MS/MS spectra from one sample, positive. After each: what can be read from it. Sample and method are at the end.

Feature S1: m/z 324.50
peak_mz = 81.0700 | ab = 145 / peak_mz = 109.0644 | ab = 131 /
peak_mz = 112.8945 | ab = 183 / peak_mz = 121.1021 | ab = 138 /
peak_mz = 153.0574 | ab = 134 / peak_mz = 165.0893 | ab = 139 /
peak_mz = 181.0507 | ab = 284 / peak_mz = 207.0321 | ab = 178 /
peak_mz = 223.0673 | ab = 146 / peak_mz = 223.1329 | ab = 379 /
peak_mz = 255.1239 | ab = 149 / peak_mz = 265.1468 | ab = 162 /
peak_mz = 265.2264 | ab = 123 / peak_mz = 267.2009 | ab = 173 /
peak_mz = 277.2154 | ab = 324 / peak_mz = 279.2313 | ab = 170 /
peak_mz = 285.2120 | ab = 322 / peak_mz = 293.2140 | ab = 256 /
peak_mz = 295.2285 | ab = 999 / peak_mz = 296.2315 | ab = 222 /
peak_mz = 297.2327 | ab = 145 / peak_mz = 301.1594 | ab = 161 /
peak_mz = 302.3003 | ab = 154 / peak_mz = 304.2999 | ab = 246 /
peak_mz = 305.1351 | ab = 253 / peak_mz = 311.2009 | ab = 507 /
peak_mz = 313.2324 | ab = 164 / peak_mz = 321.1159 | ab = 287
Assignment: Reads as siloxane background ion. This scan alone may not settle the call. Confidence 0.93. Elutes at 1025 s.

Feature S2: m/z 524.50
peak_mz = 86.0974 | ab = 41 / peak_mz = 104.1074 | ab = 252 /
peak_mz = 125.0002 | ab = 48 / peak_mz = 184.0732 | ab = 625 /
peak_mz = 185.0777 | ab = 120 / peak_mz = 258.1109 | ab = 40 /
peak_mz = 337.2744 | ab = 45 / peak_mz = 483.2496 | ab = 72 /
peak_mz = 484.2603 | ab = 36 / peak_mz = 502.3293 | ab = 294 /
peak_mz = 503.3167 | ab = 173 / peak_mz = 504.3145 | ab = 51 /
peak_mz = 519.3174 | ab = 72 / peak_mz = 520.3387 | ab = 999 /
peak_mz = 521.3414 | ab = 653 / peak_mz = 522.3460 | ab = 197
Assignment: Reads as siloxane background ion. This scan alone may not settle the call. Confidence 0.93. Elutes at 1025 s.

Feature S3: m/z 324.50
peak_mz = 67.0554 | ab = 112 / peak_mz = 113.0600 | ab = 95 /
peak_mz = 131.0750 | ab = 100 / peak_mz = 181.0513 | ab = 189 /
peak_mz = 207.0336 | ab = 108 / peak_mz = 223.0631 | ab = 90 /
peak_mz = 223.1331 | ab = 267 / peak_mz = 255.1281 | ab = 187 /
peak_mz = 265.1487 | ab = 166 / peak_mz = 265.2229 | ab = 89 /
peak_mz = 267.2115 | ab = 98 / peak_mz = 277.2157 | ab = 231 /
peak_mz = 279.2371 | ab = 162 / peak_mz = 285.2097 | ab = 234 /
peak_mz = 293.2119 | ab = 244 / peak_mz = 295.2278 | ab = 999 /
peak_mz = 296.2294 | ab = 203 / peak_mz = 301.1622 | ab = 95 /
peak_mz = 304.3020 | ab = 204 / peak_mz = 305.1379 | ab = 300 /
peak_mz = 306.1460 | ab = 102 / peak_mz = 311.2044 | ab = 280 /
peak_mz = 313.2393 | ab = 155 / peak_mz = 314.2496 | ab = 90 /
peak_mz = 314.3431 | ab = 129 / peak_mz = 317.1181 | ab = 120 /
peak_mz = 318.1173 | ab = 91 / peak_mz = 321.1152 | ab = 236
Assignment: Reads as siloxane background ion. This scan alone may not settle the call. Confidence 0.93. Elutes at 1026 s.

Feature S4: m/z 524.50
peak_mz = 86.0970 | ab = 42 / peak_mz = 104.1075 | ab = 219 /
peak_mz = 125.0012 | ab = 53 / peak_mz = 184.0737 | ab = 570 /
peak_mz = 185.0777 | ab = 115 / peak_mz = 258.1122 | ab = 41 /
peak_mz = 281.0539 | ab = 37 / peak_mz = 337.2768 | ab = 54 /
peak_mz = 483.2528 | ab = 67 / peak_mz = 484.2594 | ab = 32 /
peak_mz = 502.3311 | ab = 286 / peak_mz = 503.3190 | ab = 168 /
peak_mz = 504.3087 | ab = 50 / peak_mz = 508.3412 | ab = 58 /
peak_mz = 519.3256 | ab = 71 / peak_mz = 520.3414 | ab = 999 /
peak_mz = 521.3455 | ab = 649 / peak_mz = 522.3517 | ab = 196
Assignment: Reads as siloxane background ion. This scan alone may not settle the call. Confidence 0.93. Elutes at 1026 s.

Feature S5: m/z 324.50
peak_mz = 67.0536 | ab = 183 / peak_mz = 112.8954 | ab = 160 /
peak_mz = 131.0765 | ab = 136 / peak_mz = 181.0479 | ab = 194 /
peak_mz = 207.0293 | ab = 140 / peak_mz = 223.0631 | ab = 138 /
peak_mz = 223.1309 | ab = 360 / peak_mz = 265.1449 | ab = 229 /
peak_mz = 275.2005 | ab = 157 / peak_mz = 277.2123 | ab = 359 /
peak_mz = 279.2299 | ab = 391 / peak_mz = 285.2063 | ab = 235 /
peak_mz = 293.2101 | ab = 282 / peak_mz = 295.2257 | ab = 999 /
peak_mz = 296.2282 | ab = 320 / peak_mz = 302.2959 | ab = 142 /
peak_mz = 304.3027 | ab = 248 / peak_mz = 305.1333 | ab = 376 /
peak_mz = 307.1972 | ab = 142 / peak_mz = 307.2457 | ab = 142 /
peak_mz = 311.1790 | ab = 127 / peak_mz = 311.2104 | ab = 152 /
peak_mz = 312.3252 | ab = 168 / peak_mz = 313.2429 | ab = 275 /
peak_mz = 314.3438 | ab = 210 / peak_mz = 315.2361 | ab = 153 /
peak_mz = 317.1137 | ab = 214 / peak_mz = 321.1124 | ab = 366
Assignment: Reads as siloxane background ion. This scan alone may not settle the call. Confidence 0.93. Elutes at 1026 s.

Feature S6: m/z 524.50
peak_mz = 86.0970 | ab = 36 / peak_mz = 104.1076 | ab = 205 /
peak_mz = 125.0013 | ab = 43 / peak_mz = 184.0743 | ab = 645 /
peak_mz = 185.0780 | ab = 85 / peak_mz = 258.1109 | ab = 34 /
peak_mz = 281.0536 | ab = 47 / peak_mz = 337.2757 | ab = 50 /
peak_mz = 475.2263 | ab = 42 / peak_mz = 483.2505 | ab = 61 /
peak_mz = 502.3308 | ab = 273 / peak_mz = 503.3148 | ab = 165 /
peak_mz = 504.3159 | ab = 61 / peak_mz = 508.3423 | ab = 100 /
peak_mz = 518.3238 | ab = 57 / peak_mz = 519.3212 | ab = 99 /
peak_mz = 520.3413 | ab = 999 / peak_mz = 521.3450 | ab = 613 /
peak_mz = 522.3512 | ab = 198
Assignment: Reads as siloxane background ion. This scan alone may not settle the call. Confidence 0.93. Elutes at 1026 s.

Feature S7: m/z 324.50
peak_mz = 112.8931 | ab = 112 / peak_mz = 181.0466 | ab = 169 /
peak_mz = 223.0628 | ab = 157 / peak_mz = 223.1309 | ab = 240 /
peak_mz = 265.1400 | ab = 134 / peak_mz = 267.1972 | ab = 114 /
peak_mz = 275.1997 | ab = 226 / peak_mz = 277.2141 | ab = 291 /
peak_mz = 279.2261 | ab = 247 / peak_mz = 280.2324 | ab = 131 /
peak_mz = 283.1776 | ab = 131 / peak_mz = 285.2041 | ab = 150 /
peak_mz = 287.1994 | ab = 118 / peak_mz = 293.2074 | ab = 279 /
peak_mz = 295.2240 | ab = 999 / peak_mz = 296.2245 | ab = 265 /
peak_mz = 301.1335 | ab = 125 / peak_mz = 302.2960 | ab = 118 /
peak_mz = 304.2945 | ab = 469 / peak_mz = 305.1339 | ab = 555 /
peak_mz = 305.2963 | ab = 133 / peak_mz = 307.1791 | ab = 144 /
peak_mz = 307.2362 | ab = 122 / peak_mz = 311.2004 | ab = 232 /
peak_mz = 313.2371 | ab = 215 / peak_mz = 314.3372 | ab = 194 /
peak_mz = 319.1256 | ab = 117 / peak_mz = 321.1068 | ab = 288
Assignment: Reads as siloxane background ion. This scan alone may not settle the call. Confidence 0.93. Elutes at 1027 s.

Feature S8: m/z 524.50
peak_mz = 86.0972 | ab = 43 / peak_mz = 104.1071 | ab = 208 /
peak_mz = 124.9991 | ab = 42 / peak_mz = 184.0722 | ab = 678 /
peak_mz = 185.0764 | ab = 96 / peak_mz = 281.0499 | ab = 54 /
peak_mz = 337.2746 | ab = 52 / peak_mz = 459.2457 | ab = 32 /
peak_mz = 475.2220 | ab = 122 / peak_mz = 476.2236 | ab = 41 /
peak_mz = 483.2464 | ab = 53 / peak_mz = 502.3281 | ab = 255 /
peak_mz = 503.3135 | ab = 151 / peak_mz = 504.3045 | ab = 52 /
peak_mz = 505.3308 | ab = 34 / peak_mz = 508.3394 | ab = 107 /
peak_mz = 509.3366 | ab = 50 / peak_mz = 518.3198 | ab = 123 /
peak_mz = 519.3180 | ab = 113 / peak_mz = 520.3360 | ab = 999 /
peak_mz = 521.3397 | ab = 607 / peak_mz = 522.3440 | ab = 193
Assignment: Reads as siloxane background ion. This scan alone may not settle the call. Confidence 0.93. Elutes at 1027 s.

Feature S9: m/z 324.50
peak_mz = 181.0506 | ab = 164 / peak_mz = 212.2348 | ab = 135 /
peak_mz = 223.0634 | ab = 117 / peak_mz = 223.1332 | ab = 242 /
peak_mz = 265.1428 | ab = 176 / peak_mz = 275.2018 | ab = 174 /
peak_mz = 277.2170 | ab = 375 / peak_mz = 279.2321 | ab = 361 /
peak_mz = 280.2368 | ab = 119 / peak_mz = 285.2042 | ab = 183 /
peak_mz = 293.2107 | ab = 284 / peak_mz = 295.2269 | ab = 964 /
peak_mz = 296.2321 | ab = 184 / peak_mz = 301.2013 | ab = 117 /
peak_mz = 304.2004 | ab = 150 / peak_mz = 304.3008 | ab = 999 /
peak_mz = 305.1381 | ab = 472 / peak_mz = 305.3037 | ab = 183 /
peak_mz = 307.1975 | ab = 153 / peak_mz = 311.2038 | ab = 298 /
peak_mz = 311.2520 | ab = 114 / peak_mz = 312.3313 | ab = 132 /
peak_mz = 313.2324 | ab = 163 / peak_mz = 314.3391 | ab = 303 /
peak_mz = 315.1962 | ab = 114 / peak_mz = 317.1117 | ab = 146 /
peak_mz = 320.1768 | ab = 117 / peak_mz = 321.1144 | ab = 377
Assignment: Reads as siloxane background ion. This scan alone may not settle the call. Confidence 0.93. Elutes at 1028 s.

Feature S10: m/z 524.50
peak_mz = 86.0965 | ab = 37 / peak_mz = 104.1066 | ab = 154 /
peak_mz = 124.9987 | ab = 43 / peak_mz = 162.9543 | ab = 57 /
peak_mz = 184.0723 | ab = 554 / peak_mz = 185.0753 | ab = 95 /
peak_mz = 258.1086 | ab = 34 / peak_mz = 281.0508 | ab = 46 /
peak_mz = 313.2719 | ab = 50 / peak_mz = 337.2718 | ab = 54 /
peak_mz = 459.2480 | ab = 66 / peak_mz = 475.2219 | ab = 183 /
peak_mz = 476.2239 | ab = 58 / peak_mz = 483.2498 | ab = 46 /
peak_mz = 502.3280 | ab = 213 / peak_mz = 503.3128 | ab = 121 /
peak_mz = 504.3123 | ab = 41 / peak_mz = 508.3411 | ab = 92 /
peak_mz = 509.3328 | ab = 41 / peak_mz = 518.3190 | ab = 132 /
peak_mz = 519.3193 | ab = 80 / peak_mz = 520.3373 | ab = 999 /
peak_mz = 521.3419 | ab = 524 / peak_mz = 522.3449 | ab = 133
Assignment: Reads as siloxane background ion. This scan alone may not settle the call. Confidence 0.93. Elutes at 1028 s.

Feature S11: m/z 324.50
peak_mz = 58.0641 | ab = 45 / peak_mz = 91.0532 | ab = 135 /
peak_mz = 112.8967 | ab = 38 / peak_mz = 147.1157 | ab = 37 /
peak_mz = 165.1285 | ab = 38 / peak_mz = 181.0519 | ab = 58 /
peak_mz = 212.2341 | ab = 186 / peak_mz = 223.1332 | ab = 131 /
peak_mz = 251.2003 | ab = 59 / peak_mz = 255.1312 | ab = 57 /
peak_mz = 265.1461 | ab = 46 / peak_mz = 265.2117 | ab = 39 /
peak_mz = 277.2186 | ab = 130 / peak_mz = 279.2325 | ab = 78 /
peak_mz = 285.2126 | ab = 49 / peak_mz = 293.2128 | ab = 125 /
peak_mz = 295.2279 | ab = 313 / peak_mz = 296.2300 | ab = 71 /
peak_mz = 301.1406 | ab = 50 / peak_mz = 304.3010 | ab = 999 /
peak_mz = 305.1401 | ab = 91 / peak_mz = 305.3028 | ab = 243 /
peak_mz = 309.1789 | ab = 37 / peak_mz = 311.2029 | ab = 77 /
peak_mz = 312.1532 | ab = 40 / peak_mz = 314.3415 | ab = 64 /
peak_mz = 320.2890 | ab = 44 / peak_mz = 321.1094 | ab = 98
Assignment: Reads as siloxane background ion. This scan alone may not settle the call. Confidence 0.93. Elutes at 1028 s.

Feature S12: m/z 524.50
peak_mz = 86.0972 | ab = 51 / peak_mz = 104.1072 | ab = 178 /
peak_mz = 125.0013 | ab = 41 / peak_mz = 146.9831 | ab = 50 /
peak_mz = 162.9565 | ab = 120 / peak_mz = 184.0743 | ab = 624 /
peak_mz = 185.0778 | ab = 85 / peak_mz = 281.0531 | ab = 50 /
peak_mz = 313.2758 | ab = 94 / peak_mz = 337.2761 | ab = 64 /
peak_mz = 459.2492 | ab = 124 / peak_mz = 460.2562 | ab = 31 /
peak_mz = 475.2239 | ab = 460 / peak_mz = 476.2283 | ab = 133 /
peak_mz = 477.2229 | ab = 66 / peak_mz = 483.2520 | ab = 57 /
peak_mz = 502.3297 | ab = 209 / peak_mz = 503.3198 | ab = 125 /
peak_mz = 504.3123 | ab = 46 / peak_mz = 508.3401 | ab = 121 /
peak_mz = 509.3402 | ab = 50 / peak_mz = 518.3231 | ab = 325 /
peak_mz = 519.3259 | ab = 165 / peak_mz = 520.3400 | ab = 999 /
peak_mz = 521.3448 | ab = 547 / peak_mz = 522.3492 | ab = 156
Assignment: Reads as siloxane background ion. This scan alone may not settle the call. Confidence 0.93. Elutes at 1028 s.

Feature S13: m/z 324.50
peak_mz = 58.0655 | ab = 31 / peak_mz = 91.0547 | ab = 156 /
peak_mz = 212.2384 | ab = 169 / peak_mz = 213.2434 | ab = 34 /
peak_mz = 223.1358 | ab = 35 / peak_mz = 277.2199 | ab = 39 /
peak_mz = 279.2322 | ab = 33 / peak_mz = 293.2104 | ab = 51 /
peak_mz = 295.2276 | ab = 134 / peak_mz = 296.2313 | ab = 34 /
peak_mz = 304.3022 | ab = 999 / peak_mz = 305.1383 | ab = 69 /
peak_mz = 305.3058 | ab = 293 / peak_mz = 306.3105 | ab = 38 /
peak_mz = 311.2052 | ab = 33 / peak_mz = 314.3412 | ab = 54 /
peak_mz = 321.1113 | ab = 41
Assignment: Reads as siloxane background ion. This scan alone may not settle the call. Confidence 0.93. Elutes at 1029 s.

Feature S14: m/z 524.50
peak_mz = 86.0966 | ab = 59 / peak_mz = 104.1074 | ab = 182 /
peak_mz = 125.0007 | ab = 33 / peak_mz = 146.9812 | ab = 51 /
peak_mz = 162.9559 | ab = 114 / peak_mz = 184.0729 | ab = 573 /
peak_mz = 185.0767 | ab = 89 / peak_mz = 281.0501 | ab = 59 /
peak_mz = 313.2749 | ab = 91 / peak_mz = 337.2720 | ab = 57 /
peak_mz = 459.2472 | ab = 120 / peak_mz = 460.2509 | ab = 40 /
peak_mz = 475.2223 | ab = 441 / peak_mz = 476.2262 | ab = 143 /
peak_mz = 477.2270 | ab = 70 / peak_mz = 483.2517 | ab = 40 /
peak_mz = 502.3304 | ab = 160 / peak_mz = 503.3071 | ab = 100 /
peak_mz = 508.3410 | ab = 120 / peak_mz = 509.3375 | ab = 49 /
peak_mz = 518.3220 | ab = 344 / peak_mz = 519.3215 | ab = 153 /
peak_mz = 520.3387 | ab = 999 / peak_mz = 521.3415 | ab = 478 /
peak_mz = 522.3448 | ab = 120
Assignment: Reads as siloxane background ion. This scan alone may not settle the call. Confidence 0.93. Elutes at 1029 s.

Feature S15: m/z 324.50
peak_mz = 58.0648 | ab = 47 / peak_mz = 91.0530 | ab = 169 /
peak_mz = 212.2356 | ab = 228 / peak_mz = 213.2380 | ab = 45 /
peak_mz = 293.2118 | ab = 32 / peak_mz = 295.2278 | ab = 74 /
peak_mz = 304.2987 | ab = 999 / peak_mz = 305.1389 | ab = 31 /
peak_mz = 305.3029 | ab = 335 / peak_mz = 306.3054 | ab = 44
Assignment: Reads as siloxane background ion. This scan alone may not settle the call. Confidence 0.93. Elutes at 1030 s.

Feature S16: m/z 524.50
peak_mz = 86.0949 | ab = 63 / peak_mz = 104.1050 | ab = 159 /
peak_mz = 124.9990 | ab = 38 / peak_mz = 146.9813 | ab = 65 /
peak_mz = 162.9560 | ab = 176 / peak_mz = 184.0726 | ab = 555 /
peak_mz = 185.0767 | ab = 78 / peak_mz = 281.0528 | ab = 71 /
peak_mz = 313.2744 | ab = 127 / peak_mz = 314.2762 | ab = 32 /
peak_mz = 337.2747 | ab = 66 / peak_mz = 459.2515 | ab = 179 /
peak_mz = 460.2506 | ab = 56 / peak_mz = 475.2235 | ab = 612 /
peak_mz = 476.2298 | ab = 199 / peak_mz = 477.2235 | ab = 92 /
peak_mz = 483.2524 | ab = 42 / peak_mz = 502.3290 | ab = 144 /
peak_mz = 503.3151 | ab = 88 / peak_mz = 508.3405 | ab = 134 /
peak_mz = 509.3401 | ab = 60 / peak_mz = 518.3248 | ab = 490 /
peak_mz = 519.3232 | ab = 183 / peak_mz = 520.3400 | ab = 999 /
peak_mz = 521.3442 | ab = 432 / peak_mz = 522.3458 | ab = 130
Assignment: Reads as siloxane background ion. This scan alone may not settle the call. Confidence 0.93. Elutes at 1030 s.

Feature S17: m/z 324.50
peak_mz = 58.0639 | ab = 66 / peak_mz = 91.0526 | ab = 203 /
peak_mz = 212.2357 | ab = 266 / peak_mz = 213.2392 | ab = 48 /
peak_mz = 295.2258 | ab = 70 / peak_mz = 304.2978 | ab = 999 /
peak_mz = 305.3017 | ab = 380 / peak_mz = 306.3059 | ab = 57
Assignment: Reads as siloxane background ion. This scan alone may not settle the call. Confidence 0.93. Elutes at 1030 s.

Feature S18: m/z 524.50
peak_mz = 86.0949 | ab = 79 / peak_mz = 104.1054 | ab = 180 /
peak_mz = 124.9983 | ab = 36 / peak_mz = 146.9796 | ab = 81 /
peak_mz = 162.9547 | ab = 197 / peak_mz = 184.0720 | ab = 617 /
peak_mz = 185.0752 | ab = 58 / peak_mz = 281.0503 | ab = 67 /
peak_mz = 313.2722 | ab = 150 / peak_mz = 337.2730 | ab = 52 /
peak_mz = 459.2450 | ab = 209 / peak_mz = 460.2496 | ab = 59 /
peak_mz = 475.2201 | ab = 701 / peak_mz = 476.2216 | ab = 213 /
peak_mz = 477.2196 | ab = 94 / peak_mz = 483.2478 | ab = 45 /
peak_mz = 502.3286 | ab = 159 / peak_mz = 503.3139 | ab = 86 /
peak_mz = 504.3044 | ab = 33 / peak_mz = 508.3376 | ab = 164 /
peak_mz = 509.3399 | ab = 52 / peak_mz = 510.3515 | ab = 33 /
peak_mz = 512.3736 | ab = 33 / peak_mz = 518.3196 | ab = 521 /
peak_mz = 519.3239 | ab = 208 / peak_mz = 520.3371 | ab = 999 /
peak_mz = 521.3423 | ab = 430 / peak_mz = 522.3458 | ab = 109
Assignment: Reads as siloxane background ion. This scan alone may not settle the call. Confidence 0.93. Elutes at 1030 s.

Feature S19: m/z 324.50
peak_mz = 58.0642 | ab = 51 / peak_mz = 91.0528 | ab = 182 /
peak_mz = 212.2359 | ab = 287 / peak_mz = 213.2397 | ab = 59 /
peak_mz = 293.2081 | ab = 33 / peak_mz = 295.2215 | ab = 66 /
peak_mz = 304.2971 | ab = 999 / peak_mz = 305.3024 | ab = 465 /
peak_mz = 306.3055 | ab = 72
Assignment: Reads as siloxane background ion. This scan alone may not settle the call. Confidence 0.93. Elutes at 1031 s.

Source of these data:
Sample origin: Homo sapiens
Mass spectrometer: TripleTOF 5600+
Material: serum
Method: SWATH positive mode
Clinical group: NASH without carcinoma
Data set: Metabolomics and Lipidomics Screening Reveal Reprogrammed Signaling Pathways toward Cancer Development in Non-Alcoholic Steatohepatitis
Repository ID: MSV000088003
